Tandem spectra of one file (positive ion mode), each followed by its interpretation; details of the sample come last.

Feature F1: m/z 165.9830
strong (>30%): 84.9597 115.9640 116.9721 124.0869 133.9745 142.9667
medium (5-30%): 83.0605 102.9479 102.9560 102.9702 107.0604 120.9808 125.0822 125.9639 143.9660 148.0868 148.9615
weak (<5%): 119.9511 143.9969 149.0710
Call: Likely inorganic or metal-containing ion. Retention time: 7.7 min.

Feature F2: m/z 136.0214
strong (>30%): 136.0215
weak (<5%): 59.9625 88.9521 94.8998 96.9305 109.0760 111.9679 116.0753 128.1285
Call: Likely inorganic or metal-containing ion. Retention time: 7.3 min.

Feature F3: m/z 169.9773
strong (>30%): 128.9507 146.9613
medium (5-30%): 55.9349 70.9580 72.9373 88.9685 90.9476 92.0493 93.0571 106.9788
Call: Likely inorganic or metal-containing ion. Retention time: 7.7 min.

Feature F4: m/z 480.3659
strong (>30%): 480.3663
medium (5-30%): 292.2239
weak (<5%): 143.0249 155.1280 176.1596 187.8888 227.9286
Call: Ion formula probably C26H51NNaO5+. A better scan would help confirm this. Retention time: 7.4 min.
Annotated peaks: 480.3663: C26H51NNaO5+ precursor; 292.2239: C16H31NNaO2+

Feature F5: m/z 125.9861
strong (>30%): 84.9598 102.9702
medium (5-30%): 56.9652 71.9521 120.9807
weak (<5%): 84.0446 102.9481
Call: Likely calcium adduct ion: CaC3H4NO2+. Retention time: 7.4 min.

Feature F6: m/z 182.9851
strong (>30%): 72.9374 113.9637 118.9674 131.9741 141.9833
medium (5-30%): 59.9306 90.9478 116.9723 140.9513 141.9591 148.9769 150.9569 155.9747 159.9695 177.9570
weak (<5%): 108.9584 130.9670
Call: Likely inorganic or metal-containing ion. Retention time: 7.6 min.

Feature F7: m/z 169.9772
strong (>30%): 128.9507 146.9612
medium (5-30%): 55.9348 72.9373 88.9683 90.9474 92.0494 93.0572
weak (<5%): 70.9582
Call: Likely inorganic or metal-containing ion. Retention time: 7.2 min.

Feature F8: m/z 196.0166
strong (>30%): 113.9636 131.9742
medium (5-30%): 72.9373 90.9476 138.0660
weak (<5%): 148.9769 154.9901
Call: Likely inorganic or metal-containing ion. Retention time: 7.5 min.

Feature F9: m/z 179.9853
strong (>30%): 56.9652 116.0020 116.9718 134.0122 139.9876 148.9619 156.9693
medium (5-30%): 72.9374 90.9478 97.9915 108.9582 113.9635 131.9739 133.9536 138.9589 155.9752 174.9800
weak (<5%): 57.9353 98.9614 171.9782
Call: Likely inorganic or metal-containing ion. Retention time: 7.2 min.

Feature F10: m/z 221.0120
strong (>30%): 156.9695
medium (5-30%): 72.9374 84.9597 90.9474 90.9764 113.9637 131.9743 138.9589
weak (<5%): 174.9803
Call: Likely inorganic or metal-containing ion. Retention time: 7.3 min.

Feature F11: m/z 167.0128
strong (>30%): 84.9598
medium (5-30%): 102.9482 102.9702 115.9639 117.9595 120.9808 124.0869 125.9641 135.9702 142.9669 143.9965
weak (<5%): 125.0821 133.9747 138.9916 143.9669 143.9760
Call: Likely inorganic or metal-containing ion. Retention time: 7.6 min.

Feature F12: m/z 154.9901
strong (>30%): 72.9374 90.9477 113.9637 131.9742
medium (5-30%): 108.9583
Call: Likely inorganic or metal-containing ion. Retention time: 7.7 min.

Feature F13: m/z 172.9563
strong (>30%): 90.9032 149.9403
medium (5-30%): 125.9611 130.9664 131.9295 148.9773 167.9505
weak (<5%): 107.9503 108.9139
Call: Likely inorganic or metal-containing ion. Retention time: 7.3 min.

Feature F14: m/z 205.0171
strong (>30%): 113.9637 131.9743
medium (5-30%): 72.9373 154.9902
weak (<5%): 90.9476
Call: Likely inorganic or metal-containing ion. Retention time: 7.6 min.

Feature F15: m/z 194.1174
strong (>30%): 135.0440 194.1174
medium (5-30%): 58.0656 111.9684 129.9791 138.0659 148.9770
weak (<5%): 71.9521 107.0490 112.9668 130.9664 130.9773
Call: Tentatively (4-carboxyphenyl)methyl-trimethylazanium, C[N+](C)(C)Cc1ccc(C(=O)O)cc1 (C11H16NO2, [M]+). Retention time: 7.6 min.
Annotated peaks: 194.1174: C11H16NO2+ precursor; 135.0440: C8H7O2+ loss of C3H9N; 58.0656: C3H8N+
Possible structures for C11H16NO2 [M]+ (probability): (4-carboxyphenyl)methyl-trimethylazanium, C[N+](C)(C)Cc1ccc(C(=O)O)cc1: 53%; not listed: 47%

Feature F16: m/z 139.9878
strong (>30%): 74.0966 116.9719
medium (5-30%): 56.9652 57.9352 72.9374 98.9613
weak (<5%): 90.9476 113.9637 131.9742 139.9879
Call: Likely inorganic or metal-containing ion. Retention time: 7.6 min.

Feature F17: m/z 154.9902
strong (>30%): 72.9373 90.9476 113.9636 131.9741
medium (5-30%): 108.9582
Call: Likely inorganic or metal-containing ion. Retention time: 7.2 min.

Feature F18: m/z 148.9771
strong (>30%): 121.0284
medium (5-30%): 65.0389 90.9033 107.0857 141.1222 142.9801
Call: Likely inorganic or metal-containing ion. A better scan would help confirm this. Retention time: 7.7 min.

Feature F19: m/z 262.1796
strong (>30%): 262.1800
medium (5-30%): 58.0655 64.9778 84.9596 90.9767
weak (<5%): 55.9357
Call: Ion formula probably C16H24NO2+. A better scan would help confirm this. Retention time: 7.4 min.

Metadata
MS platform: Q Exactive
Run type: standard
Material: bile acid standard mix
Method: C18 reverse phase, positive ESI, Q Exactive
Project: ONR Primary Bile acids
Tags: GNPS, Metabolomics, Bile acids
